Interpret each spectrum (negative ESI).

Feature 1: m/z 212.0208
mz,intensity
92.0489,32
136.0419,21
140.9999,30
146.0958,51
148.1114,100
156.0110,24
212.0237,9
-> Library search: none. No formula scored well. Observed at 1.6 min. Collision energy 30.

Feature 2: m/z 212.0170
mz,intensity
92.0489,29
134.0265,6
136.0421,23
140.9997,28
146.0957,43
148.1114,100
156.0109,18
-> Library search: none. No formula scored well. The spectrum may be mixed. Observed at 1.6 min. Collision energy 30.

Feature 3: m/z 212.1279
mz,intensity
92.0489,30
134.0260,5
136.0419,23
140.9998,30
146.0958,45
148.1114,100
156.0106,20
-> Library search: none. No formula scored well. The spectrum may be mixed. Observed at 1.6 min. Collision energy 30.

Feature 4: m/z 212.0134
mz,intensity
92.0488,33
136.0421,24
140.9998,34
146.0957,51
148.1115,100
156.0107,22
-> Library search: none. No formula scored well. The spectrum may be mixed. Observed at 1.6 min. Collision energy 30.

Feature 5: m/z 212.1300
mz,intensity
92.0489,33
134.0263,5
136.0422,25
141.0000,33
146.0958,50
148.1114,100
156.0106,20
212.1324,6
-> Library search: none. No formula scored well. Losses from the precursor: CH2O2 + H2O to 148.1114. The spectrum may be mixed. Observed at 1.6 min. Collision energy 30.

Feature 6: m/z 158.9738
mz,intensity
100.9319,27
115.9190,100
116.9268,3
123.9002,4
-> Reads as inorganic or metal-containing ion. Confidence 0.80. Observed at 1.6 min. Collision energy 30.

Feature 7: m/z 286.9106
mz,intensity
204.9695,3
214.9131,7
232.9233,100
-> Reads as metal adduct ion. Confidence 0.62. Observed at 1.6 min. Collision energy 30.

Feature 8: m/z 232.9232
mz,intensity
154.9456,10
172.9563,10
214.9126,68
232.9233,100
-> Reads as inorganic or metal-containing ion. A better scan would help confirm this. Confidence 0.76. Observed at 1.6 min. Collision energy 30.

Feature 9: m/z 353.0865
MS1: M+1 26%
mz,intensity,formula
135.0431,10,C8H7O2-
173.0432,18,C7H9O5-
179.0333,21,C9H7O4- caffeate
188.9378,8,
191.0545,100,C7H11O6- quinate
210.9047,2,
252.9137,8,
270.9246,11,
288.8788,4,
353.0860,3,C16H17O9- (precursor)
-> [M-H]- of C16H18O9, probably Chlorogenic Acid, O=C(C=Cc1ccc(O)c(O)c1)OC1CC(O)(C(=O)O)CC(O)C1O. Confidence 0.73. Observed at 1.6 min. Collision energy 30.
Candidates for C16H18O9 [M-H]-, with the chance of each: Chlorogenic Acid, O=C(C=Cc1ccc(O)c(O)c1)OC1CC(O)(C(=O)O)CC(O)C1O: 0.73; 1-Caffeoylquinic acid, O=C(C=Cc1ccc(O)c(O)c1)OC1(C(=O)O)CC(O)C(O)C(O)C1: 0.05; Cryptochlorogenic acid, O=C(C=Cc1ccc(O)c(O)c1)OC1C(O)CC(O)(C(=O)O)CC1O: 0.05; none of these: 0.17

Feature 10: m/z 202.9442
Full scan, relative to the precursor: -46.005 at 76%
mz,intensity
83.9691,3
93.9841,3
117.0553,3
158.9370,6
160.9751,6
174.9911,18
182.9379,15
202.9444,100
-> Reads as inorganic or metal-containing ion. Confidence 0.80. Observed at 1.6 min. Collision energy 30.

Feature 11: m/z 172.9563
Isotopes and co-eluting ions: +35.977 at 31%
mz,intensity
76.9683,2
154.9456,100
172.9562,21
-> Tentative composition C7H3Cl2O-. May be an in-source fragment. Confidence 0.85. Observed at 1.6 min. Collision energy 30.

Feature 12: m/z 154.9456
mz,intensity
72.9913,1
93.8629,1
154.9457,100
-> Reads as inorganic or metal-containing ion. A better scan would help confirm this. Confidence 0.78. Observed at 1.6 min. Collision energy 30.

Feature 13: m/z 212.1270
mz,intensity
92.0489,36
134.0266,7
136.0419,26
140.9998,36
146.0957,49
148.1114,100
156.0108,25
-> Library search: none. No formula scored well. The spectrum may be mixed. Observed at 1.6 min. Collision energy 30.

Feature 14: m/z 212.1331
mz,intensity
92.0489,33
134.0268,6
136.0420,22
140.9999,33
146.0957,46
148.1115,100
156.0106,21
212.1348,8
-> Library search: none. No formula scored well. The spectrum may be mixed. Observed at 1.6 min. Collision energy 30.

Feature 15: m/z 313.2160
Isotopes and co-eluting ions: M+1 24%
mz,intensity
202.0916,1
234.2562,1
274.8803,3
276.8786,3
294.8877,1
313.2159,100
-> Tentative composition C21H29O2-. A better scan would help confirm this. Observed at 1.6 min. Collision energy 30.

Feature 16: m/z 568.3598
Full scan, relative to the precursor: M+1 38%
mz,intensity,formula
80.0488,2,
141.0167,2,
174.8472,2,
203.2329,3,
269.2473,100,C17H33O2-
406.6587,2,
494.3226,23,C24H49NO7P- loss of C3H6O2
-> Composition C27H55NO9P-; not identified further. A better scan would help confirm this. Confidence 0.97. Observed at 1.6 min. Collision energy 30.

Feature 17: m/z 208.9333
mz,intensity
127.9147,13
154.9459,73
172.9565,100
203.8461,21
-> Composition C7H4Cl3O-; not identified further. A better scan would help confirm this. Observed at 1.6 min. Collision energy 30.

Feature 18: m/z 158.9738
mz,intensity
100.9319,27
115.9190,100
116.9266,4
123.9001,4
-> Reads as inorganic or metal-containing ion. Confidence 0.80. Observed at 1.6 min. Collision energy 30.

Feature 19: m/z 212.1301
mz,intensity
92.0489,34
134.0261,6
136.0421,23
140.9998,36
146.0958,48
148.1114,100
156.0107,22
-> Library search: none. No formula scored well. Losses from the precursor: CH2O2 + H2O to 148.1114. The spectrum may be mixed. Observed at 1.6 min. Collision energy 30.

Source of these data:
Sample origin: Homo sapiens
Mass spectrometer: Thermo Q Exactive Plus Orbitrap
Preparation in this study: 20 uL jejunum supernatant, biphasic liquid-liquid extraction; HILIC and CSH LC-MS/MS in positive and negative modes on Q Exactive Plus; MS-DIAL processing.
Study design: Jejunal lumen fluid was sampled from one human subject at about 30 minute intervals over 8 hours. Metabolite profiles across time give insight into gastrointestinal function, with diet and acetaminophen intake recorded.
Material: jejunum lumen supernatant
Time: time point 1
Method: CSH, negative mode
Run details: factor: Time point 1
Project: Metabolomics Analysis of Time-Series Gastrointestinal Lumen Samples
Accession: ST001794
